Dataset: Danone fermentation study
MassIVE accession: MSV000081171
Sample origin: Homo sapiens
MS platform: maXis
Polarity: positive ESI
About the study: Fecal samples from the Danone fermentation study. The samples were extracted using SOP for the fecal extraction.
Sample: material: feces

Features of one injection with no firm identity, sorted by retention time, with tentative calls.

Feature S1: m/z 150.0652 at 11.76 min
77.0360:8 95.0481:20[C6H7O+] 105.0323:99 106.0391:19[C5H4N3+] 118.9669:11 128.0271:13 128.9474:8 132.9635:17 150.0635:100
Interpretation: C7H8N3O+; most likely C7H7N3O as [M+H]+. No structure assigned. (p = 0.75)

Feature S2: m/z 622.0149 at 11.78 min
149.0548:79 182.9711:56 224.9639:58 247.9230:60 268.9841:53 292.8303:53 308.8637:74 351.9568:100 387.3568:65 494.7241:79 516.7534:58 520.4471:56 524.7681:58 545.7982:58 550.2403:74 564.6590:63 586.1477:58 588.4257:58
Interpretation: Reads as inorganic or metal-containing ion. (p = 0.65)

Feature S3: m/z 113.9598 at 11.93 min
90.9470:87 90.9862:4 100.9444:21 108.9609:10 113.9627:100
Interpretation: Reads as inorganic or metal-containing ion. A better scan would help confirm this. (p = 0.78)

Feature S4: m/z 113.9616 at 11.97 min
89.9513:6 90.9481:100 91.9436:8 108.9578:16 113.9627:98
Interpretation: Reads as inorganic or metal-containing ion. (p = 0.80)

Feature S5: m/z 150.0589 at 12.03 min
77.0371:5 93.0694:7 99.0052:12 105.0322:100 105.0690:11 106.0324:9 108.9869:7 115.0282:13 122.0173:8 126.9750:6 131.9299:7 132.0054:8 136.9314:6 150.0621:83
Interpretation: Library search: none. No confident formula.

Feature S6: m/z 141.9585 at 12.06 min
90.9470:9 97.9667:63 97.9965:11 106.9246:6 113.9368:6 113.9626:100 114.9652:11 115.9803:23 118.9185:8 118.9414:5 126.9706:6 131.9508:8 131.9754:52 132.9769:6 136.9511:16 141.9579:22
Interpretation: Reads as inorganic or metal-containing ion. (p = 0.80)

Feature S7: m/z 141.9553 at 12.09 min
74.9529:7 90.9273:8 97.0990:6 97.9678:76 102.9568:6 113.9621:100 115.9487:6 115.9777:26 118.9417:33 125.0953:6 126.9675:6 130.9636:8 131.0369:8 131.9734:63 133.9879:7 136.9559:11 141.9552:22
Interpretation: Reads as inorganic or metal-containing ion. (p = 0.80)

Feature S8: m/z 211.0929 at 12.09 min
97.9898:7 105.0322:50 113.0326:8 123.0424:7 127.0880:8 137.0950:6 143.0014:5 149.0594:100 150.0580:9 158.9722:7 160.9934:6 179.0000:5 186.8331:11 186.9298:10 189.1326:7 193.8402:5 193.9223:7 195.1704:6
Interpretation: Tentative composition C9H16NaO4+. A better scan would help confirm this.
